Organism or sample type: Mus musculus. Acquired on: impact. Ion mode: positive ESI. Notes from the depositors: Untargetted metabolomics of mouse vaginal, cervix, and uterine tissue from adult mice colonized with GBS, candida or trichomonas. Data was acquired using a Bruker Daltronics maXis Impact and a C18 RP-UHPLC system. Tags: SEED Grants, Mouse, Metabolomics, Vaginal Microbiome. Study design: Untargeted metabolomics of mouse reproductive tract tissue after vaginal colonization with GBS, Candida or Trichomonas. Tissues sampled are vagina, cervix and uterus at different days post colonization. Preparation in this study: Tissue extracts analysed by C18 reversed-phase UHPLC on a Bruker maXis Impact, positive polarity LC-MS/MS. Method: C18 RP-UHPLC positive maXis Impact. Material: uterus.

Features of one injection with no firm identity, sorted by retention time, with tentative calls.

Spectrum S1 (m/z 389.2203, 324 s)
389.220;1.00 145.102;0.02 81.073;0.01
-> Best ion formula, uncertain: C23H30N2NaO2+. A better scan would help confirm this.

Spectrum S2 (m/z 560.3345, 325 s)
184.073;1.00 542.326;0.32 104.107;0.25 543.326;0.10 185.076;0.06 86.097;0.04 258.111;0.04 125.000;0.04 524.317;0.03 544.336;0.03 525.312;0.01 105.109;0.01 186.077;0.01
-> Likely the lipid LPC 20:4;O (C28H50NO8P, [M+H]+). Estimated probability 0.81.
Fragment ions: m/z 86.097 C5H12N+; m/z 104.107 C5H14NO+; m/z 542.326 C28H49NO7P+; m/z 543.326 C28H50NO7P+•

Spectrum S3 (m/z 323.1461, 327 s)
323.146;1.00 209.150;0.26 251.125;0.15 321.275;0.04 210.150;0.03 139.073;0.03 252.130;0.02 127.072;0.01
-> Best ion formula, uncertain: C15H24NaO6+. A better scan would help confirm this. Estimated probability 0.84.
Fragment ions: m/z 127.072 C5H12NaO2+; m/z 139.073 C6H12NaO2+; m/z 209.150 C11H22NaO2+; m/z 323.146 C15H24NaO6+ precursor

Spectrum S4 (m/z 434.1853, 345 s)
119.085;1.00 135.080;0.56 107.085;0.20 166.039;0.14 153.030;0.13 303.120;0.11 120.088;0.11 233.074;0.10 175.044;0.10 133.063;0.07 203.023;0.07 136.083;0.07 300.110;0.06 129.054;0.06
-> Small ions: 119.085 C9H11+, 107.085 C8H11+.

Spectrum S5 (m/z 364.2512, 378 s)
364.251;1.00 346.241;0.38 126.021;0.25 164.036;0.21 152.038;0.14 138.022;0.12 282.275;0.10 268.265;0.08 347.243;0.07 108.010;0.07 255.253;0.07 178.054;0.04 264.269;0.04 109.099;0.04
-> C18H38NO4S+; most likely C18H37NO4S as [M+H]+. No structure assigned. Estimated probability 0.88.
Fragment ions: m/z 108.010 C2H6NO2S+; m/z 126.021 C2H8NO3S+; m/z 138.022 C3H8NO3S+; m/z 152.038 C4H10NO3S+; m/z 164.036 C5H10NO3S+; m/z 264.269 C18H34N+; m/z 346.241 C18H36NO3S+; m/z 364.251 C18H38NO4S+ precursor
Ranked candidates for C18H37NO4S [M+H]+: 0.21 CCCCCCCCCCCCCCC(=O)CNCCS(=O)(=O)O (in silico); 0.79 none of these

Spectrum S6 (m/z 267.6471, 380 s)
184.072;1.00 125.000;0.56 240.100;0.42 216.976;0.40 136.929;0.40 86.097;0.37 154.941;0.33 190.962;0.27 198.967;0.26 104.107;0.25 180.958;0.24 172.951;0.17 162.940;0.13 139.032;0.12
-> Likely inorganic or metal-containing ion. A better scan would help confirm this. Estimated probability 0.78.

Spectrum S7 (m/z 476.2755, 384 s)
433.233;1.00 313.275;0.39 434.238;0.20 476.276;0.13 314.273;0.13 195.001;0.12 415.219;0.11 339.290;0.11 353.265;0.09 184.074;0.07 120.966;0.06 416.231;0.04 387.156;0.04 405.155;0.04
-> A weak lead: LPE 16:0, C21H44NO7P, [M+Na]+. Estimated probability 0.60.
Fragment ions: m/z 195.001 C3H9NaO6P+; m/z 353.265 C19H38NaO4+; m/z 415.219 C19H37NaO6P+; m/z 433.233 C19H39NaO7P+; m/z 476.276 C21H44NNaO7P+ precursor

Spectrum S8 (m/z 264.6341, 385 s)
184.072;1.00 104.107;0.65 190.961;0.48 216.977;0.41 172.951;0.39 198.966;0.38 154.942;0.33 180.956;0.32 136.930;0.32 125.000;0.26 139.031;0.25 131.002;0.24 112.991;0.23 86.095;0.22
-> Likely inorganic or metal-containing ion. A better scan would help confirm this. Estimated probability 0.77.

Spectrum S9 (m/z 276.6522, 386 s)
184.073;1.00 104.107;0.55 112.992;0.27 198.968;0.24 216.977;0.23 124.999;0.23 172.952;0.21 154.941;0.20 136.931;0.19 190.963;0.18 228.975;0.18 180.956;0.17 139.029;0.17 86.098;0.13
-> Likely inorganic or metal-containing ion. A better scan would help confirm this. Estimated probability 0.71.

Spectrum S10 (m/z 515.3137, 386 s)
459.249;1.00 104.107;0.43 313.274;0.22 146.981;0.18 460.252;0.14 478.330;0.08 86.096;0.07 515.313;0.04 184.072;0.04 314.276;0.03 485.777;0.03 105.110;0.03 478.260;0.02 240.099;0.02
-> Losses from the precursor: C4H8 to 459.249. Small ions: 104.107 C5H14NO+, 86.096 C5H12N+. Possible markers: 104.107 (choline).

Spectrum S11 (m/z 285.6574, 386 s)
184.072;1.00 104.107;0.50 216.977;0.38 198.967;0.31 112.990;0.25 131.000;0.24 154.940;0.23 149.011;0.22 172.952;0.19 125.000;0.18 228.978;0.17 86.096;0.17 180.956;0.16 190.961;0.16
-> Likely inorganic or metal-containing ion. A better scan would help confirm this. Estimated probability 0.76.

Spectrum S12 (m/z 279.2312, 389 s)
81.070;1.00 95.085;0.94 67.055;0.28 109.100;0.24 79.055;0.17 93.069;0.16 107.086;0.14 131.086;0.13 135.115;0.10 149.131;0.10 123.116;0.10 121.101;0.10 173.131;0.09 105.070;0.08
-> Likely the lipid FA 18:3 (C18H30O2, [M+H]+). Estimated probability 0.81.
Fragment ions: m/z 79.055 C6H7+; m/z 81.070 C6H9+; m/z 93.069 C7H9+; m/z 95.085 C7H11+; m/z 105.070 C8H9+; m/z 107.086 C8H11+; m/z 109.100 C8H13+; m/z 121.101 C9H13+; m/z 123.116 C9H15+; m/z 131.086 C10H11+; m/z 135.115 C10H15+; m/z 149.131 C11H17+

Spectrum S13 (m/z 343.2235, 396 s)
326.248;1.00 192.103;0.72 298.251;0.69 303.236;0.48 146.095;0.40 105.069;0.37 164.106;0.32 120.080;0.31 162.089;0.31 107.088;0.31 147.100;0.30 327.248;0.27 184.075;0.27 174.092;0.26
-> Small ions: 120.080 C8H10N+, 105.069 C8H9+. Possible markers: 120.080 (phenylalanine immonium).

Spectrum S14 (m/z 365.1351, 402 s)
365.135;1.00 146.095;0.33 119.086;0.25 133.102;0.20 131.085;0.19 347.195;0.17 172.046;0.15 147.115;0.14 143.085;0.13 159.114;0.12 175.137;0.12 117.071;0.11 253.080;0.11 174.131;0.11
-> Best ion formula, uncertain: C20H22NaO5+.

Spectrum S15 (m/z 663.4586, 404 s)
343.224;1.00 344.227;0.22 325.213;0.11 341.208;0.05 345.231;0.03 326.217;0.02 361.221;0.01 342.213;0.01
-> Tentatively Grindelic acid, CC1=CCC2C(C)(C)CCCC2(C)C12CCC(C)(CC(=O)O)O2 or a related isomer (C20H32O3, [2M+Na]+). This ion alone may not settle the call. Estimated probability 0.58.

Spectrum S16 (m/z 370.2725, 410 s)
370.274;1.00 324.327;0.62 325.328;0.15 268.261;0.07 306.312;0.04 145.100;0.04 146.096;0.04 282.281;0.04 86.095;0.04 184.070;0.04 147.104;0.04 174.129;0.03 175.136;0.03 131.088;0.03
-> Best ion formula, uncertain: C24H36NO2+. A better scan would help confirm this.

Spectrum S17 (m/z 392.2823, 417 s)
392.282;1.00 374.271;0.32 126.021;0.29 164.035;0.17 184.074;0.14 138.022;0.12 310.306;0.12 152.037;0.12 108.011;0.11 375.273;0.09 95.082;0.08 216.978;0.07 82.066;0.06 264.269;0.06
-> Losses from the precursor: H2O to 374.271. Small ions: 82.066 C5H8N+.

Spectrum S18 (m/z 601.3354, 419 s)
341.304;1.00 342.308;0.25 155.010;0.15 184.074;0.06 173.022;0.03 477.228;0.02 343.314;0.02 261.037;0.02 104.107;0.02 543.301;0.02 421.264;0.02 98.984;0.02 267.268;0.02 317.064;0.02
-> Likely the lipid LPI 18:0 (C27H53O12P, [M+H]+). Estimated probability 0.78.
Fragment ions: m/z 155.010 C3H8O5P+; m/z 341.304 C21H41O3+

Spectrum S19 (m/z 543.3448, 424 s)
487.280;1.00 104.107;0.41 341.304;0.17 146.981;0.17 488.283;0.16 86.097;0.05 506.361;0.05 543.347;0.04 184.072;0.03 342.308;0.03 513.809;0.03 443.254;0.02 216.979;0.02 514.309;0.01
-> Losses from the precursor: C4H8 to 487.280. Small ions: 104.107 C5H14NO+. Possible markers: 104.107 (choline).

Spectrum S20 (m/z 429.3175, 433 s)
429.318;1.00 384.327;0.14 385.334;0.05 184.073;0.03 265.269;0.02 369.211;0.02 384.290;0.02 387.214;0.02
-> Best ion formula, uncertain: C24H45O6+. A better scan would help confirm this.

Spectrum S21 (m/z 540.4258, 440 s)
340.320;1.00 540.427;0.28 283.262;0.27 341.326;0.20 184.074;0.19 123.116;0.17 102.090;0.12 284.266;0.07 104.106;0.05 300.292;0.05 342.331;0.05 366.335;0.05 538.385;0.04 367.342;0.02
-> C31H58NO6+; most likely C31H57NO6 as [M+H]+. No structure assigned. Estimated probability 0.80.
Fragment ions: m/z 102.090 C5H12NO+; m/z 104.106 C5H14NO+; m/z 123.116 C9H15+; m/z 283.262 C18H35O2+; m/z 340.320 C21H42NO2+; m/z 366.335 C23H44NO2+; m/z 540.427 C31H58NO6+ precursor
Ranked candidates for C31H57NO6 [M+H]+: 0.23 CCCCCCCCCCCCCCCC(=O)OCCN1C(C)(C)CC(OC(=O)CCC(=O)O)CC1(C)C (in silico); 0.77 none of these

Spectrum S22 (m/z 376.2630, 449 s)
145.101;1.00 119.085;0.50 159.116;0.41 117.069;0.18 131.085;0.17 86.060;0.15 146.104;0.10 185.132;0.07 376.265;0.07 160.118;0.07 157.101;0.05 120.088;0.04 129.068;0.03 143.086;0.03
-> C26H34NO+; most likely C26H33NO as [M+H]+. No structure assigned. Estimated probability 0.88.
Fragment ions: m/z 86.060 C4H8NO+; m/z 117.069 C9H9+; m/z 119.085 C9H11+; m/z 131.085 C10H11+; m/z 145.101 C11H13+; m/z 157.101 C12H13+; m/z 159.116 C12H15+; m/z 185.132 C14H17+; m/z 376.265 C26H34NO+ precursor

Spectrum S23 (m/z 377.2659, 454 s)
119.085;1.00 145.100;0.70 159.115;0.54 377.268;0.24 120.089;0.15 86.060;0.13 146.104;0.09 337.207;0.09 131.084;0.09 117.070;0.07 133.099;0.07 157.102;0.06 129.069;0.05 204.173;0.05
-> A weak lead: MG 18:2, C21H38O4, [M+Na]+. This ion alone may not settle the call. Estimated probability 0.67.
Fragment ions: m/z 117.070 C9H9+; m/z 119.085 C9H11+; m/z 129.069 C10H9+; m/z 145.100 C11H13+; m/z 159.115 C12H15+; m/z 377.268 C21H38NaO4+ precursor

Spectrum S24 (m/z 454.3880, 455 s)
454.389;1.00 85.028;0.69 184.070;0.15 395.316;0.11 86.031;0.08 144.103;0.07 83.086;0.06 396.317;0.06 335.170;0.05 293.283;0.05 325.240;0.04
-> A weak lead: CAR 20:1, C27H52NO4, [M]+. Estimated probability 0.59.
Fragment ions: m/z 83.086 C6H11+; m/z 85.028 C4H5O2+; m/z 293.283 C20H37O+; m/z 395.316 C24H43O4+; m/z 454.389 C27H52NO4+ precursor

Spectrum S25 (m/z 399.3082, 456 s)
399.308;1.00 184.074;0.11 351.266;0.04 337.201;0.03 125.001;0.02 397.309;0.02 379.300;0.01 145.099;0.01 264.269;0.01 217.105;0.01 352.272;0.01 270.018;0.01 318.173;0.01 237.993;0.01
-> Losses from the precursor: HF to 379.300.

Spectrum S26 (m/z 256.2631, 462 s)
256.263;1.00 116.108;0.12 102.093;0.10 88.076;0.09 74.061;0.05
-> The ion is C16H34NO+. A better scan would help confirm this.

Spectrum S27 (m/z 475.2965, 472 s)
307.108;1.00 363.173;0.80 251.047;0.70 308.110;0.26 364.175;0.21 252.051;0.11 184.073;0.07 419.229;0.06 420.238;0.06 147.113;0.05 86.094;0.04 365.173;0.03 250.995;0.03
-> C28H44O4P+; most likely C28H43O4P as [M+H]+. No structure assigned. Class: Organic phosphoric acids and derivatives. Estimated probability 0.90.
Fragment ions: m/z 307.108 C16H20O4P+; m/z 363.173 C20H28O4P+
Ranked candidates for C28H43O4P [M+H]+: 0.30 bis(2,4-ditert-butylphenyl) hydrogen phosphate, CC(C)(C)c1ccc(OP(=O)(O)Oc2ccc(C(C)(C)C)cc2C(C)(C)C)c(C(C)(C)C)c1; 0.07 bis(2,6-ditert-butylphenyl) hydrogen phosphate, CC(C)(C)c1cccc(C(C)(C)C)c1OP(=O)(O)Oc1c(C(C)(C)C)cccc1C(C)(C)C; 0.04 CC(C)(C)CC(C)(C)c1ccc(OP(=O)(O)Oc2ccc(C(C)(C)CC(C)(C)C)cc2)cc1; 0.03 bis(3,5-ditert-butylphenyl) hydrogen phosphate, CC(C)(C)c1cc(OP(=O)(O)Oc2cc(C(C)(C)C)cc(C(C)(C)C)c2)cc(C(C)(C)C)c1; 0.56 none of these

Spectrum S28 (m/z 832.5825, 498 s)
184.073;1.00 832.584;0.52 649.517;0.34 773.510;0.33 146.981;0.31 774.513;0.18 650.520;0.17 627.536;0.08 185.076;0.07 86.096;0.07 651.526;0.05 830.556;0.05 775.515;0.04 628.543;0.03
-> Best ion formula, uncertain: C46H84NNaO8P+. Class: Glycerophospholipids. Estimated probability 0.61.
Fragment ions: m/z 86.096 C5H12N+; m/z 146.981 C2H5NaO4P+; m/z 773.510 C43H75NaO8P+; m/z 774.513 C43H76NaO8P+•; m/z 832.584 C46H84NNaO8P+ precursor

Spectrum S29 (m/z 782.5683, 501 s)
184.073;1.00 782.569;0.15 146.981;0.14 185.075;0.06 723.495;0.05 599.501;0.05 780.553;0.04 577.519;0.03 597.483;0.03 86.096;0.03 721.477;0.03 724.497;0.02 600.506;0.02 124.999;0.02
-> Best ion formula, uncertain: C44H81NO8P+. Class: Glycerophospholipids. Estimated probability 0.70.
Fragment ions: m/z 599.501 C39H67O4+; m/z 723.495 C41H72O8P+; m/z 782.569 C44H81NO8P+ precursor
